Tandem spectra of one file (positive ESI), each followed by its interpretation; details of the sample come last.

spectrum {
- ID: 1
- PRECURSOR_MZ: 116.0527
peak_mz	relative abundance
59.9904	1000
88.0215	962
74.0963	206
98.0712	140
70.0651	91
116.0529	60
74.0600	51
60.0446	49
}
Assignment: Likely formula C5H9NS ([M+H]+, ion C5H10NS+). Confidence 0.89. RT 816 s.
Structure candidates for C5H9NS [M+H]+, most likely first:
  Butyl isothiocyanate, CCCCN=C=S: 21%
  butyl thiocyanate, CCCCSC#N: 7%
  2-isothiocyanatobutane, CCC(C)N=C=S: 5%
  not listed: 67%
Annotated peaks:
  116.0529 precursor
  88.0215 C3H6NS+ loss of C2H4
  70.0651 C4H8N+ loss of CH2S
  59.9904 CH2NS+ loss of C4H8

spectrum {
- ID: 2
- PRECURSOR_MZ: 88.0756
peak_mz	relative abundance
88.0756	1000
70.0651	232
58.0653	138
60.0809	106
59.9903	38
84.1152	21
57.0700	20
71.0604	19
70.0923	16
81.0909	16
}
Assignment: Ion formula probably C4H10NO+. This spectrum alone may not be enough to confirm it. Confidence 0.84. RT 803 s.
Structure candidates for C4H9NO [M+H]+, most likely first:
  Morpholine, C1COCCN1: 23%
  2-(1-Aziridinyl)ethanol, OCCN1CC1: 6%
  Dimethylacetamide, CC(=O)N(C)C: 3%
  not listed: 68%
Annotated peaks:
  88.0756 precursor
  70.0651 C4H8N+ loss of H2O
  60.0809 C3H10N+ loss of CO
  58.0653 C3H8N+ loss of CH2O

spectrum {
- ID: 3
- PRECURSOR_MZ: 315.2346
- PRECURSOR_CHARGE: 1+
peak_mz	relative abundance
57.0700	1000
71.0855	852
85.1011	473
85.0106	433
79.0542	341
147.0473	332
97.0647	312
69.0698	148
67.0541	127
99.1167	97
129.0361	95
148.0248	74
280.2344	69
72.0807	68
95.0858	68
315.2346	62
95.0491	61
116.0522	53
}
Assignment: Ranked ion formulas (unconfirmed): C18H35O2S+, score 0.72. Assuming C18H35O2S+: main product ions: 147.0473 C6H11O2S+, 129.0361 C6H9OS+, 99.1167 C7H15+, 97.0647 C6H9O+, 95.0858 C7H11+, 95.0491 C6H7O+, 85.1011 C6H13+, 85.0106 C4H5S+, 79.0542 C6H7+, 71.0855 C5H11+, 69.0698 C5H9+, 67.0541 C5H7+, 57.0700 C4H9+. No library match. RT 816 s.

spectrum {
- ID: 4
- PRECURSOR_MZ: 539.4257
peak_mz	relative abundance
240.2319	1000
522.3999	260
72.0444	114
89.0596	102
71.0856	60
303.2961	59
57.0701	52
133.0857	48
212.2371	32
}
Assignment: Precursor loses NH3 to 522.3999. Ranked ion formulas (unconfirmed): C27H59N2O8+, score 0.79. Assuming C27H59N2O8+: peaks explained: 522.3999 C27H56NO8+, 240.2319 C15H30NO+, 72.0444 C3H6NO+, 71.0856 C5H11+, 57.0701 C4H9+. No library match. RT 833 s.

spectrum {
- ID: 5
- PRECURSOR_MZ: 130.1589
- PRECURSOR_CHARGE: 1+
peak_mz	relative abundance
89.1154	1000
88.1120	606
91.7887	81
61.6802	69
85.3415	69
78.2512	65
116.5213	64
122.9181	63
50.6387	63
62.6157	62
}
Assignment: Composition C8H20N+; not identified further. Much of the strong signal is not assigned to this ion. RT 817 s.

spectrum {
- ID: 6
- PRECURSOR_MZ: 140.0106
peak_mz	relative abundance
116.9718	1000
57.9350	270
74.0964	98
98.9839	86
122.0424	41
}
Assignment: Reads as inorganic or metal-containing ion. Confidence 0.80. RT 813 s.

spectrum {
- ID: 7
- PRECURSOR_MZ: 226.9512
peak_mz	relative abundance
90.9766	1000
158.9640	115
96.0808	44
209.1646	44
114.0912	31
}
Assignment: Reads as inorganic or metal-containing ion. Confidence 0.80. RT 808 s.

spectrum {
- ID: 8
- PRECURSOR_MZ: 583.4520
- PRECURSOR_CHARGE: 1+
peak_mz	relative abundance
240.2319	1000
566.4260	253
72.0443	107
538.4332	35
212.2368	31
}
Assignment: Precursor loses NH3 to 566.4260. Ranked ion formulas (unconfirmed): C29H63N2O9+, score 0.80. Assuming C29H63N2O9+: main product ions: 566.4260 C29H60NO9+, 240.2319 C15H30NO+, 72.0443 C3H6NO+. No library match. RT 833 s.

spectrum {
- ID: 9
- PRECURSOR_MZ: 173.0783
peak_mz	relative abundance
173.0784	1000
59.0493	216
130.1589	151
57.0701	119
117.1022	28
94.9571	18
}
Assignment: Ion formula probably C6H14NaO4+. Confidence 0.87. RT 831 s.
Structure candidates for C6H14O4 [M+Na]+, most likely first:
  Triethylene glycol, OCCOCCOCCO: 35%
  not listed: 65%
Annotated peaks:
  173.0784 precursor
  59.0493 C3H7O+
  57.0701 C4H9+

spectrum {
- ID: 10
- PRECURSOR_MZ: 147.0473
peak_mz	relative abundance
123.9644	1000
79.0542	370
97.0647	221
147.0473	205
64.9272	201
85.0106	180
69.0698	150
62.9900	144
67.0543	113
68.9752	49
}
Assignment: Low-mass fragments fit 97.0647 C6H9O+, 69.0698 C5H9+, 67.0543 C5H7+. Formula: undetermined. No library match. RT 823 s.

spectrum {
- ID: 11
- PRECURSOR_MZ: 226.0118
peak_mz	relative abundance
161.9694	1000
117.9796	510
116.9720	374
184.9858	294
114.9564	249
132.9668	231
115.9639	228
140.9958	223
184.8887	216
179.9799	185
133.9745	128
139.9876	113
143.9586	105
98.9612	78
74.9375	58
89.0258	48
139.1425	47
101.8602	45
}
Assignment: Reads as inorganic or metal-containing ion. Confidence 0.80. RT 814 s.

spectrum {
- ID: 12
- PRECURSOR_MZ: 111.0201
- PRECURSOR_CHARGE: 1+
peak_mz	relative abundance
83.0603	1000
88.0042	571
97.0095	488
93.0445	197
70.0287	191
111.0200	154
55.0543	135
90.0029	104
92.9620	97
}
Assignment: Formula: undetermined. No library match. RT 806 s.

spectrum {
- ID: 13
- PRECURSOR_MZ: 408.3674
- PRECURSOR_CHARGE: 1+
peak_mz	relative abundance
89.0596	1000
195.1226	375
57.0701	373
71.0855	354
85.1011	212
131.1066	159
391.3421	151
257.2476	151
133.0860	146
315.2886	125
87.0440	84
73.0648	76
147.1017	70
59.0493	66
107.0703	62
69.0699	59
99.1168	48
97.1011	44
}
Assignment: Tentatively 2-[2-[2-(2-tetradecoxyethoxy)ethoxy]ethoxy]ethanol, CCCCCCCCCCCCCCOCCOCCOCCOCCO or a related isomer (C22H46O5, [M+NH4]+). Likely class: Organooxygen compounds. Confidence 0.52. RT 830 s.
Structure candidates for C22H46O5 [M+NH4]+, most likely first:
  2-[2-[2-(2-tetradecoxyethoxy)ethoxy]ethoxy]ethanol, CCCCCCCCCCCCCCOCCOCCOCCOCCO: 39%
  not listed: 61%
Annotated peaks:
  391.3421 C22H47O5+ loss of NH3
  315.2886 C19H39O3+ loss of C3H11NO2
  195.1226 C8H19O5+
  147.1017 C7H15O3+
  131.1066 C7H15O2+
  107.0703 C4H11O3+
  99.1168 C7H15+
  97.1011 C7H13+
  87.0440 C4H7O2+
  85.1011 C6H13+
  73.0648 C4H9O+
  71.0855 C5H11+
  69.0699 C5H9+
  59.0493 C3H7O+
  57.0701 C4H9+

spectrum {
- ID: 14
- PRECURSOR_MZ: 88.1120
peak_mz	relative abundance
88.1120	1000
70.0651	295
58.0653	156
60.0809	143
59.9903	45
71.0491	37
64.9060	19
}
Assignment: Likely formula C5H13N ([M+H]+, ion C5H14N+). RT 833 s.

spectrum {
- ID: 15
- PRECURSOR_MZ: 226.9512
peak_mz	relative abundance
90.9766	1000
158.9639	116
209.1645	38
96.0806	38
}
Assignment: Reads as salt cluster ion (C3H3O6Na4+). Confidence 0.97. RT 830 s.

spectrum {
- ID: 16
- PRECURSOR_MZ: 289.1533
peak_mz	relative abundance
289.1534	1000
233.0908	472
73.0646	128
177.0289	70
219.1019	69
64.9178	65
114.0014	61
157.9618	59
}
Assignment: Ion formula probably C12H27NaO4P+. Confidence 0.57. RT 814 s.
Structure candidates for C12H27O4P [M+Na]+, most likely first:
  butan-2-yl bis(2-methylpropyl) phosphate, CCC(C)OP(=O)(OCC(C)C)OCC(C)C: 46%
  not listed: 54%
Annotated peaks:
  289.1534 precursor
  233.0908 C8H19NaO4P+ loss of C4H8
  177.0289 C4H11NaO4P+
  73.0646 C4H9O+

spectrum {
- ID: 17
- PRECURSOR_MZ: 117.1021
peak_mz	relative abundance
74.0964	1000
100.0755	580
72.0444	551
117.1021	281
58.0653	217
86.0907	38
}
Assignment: [M+H]+ of C5H12N2O, probably 1,1-diethylurea, CCN(CC)C(N)=O. Likely class: Organic carbonic acids and derivatives. Confidence 0.75. RT 816 s.
Structure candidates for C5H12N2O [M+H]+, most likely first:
  1,1-diethylurea, CCN(CC)C(N)=O: 75%
  not listed: 25%
Annotated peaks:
  117.1021 precursor
  100.0755 C5H10NO+ loss of NH3
  74.0964 C4H12N+ loss of HNCO
  72.0444 C3H6NO+ loss of C2H7N
  58.0653 C3H8N+ loss of C2H5NO

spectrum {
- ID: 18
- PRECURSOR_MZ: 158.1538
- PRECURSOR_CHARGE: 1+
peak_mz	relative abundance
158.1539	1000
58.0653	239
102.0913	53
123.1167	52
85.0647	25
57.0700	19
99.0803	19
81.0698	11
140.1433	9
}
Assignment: Tentatively 2,2,6,6-Tetramethyl-4-piperidinol, CC1(C)CC(O)CC(C)(C)N1 (C9H19NO, [M+H]+). Confidence 0.63. RT 824 s.
Structure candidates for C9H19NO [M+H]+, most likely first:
  2,2,6,6-Tetramethyl-4-piperidinol, CC1(C)CC(O)CC(C)(C)N1: 63%
  not listed: 37%
Annotated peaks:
  158.1539 precursor
  123.1167 C9H15+ loss of H2O + NH3
  102.0913 C5H12NO+ loss of C4H8
  99.0803 C6H11O+ loss of C3H9N
  85.0647 C5H9O+ loss of C4H11N
  81.0698 C6H9+ loss of C3H11NO
  58.0653 C3H8N+
  57.0700 C4H9+

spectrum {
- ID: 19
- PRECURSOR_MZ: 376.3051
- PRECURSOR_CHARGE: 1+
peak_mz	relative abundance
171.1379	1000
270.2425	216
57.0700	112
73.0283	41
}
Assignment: Ion formula probably C20H42NO5+. Likely class: Fatty Acyls. Confidence 0.79. RT 820 s.
Annotated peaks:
  270.2425 C16H32NO2+
  171.1379 C10H19O2+
  73.0283 C3H5O2+
  57.0700 C4H9+

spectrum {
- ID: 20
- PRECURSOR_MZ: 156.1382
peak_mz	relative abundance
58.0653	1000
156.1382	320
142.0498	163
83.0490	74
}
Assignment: [M+H]+ of C9H17NO, probably Triacetonamine, CC1(C)CC(=O)CC(C)(C)N1. Confidence 0.80. RT 836 s.
Structure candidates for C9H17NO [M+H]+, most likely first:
  Triacetonamine, CC1(C)CC(=O)CC(C)(C)N1: 80%
  not listed: 20%
Annotated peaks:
  156.1382 precursor
  83.0490 C5H7O+ loss of C4H11N
  58.0653 C3H8N+ loss of C6H10O

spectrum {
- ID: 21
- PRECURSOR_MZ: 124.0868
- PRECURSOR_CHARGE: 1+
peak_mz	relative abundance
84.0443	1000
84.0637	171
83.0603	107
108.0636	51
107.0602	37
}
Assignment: Ion formula probably C6H10N3+. This scan alone may not settle the call. Much of the strong signal is not assigned to this ion. RT 832 s.

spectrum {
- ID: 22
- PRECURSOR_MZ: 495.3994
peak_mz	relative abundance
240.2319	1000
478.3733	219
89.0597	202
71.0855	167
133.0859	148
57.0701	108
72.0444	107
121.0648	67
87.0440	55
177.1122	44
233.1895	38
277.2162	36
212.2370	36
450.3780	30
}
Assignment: Precursor loses NH3 to 478.3733. Low-mass fragments fit 133.0859 C6H13O3+, 121.0648 C8H9O+, 89.0597 C4H9O2+, 87.0440 C4H7O2+, 72.0444 C3H6NO+, 71.0855 C5H11+, 57.0701 C4H9+. Often a marker: 89.0597 (polyethylene glycol unit); isomers are possible. Ranked ion formulas (unconfirmed): C25H55N2O7+, score 0.40. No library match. RT 836 s.

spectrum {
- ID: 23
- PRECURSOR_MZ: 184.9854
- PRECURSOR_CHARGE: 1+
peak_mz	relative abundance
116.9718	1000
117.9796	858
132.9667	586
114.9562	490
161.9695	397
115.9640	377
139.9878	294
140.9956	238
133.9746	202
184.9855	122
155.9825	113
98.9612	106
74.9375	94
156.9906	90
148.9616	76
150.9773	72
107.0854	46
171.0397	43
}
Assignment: Reads as inorganic or metal-containing ion. Confidence 0.80. RT 821 s.

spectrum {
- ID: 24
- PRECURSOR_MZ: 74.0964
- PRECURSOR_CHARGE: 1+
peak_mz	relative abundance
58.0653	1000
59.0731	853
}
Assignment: Composition C4H12N+; not identified further. Likely class: Organonitrogen compounds. May be an in-source fragment. Confidence 1.00. RT 818 s.
Annotated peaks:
  58.0653 C3H8N+ loss of CH4

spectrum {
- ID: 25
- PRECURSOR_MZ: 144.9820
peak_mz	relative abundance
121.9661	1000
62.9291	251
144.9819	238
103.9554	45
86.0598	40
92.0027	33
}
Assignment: Reads as inorganic or metal-containing ion. This scan alone may not settle the call. Confidence 0.78. RT 814 s.

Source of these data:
Source: Komagataella phaffii
Instrument: Q Exactive HF
Study design: Untargeted LC-MS/MS metabolomics of the yeast Komagataella phaffii measured in positive ion mode on a reverse phase column. The runs are three replicate injections with no treatment groups.
This injection: method: reverse phase, positive mode, DDA, Q Exactive HF
Project: Komagataella phaffii metabolites RP ACN
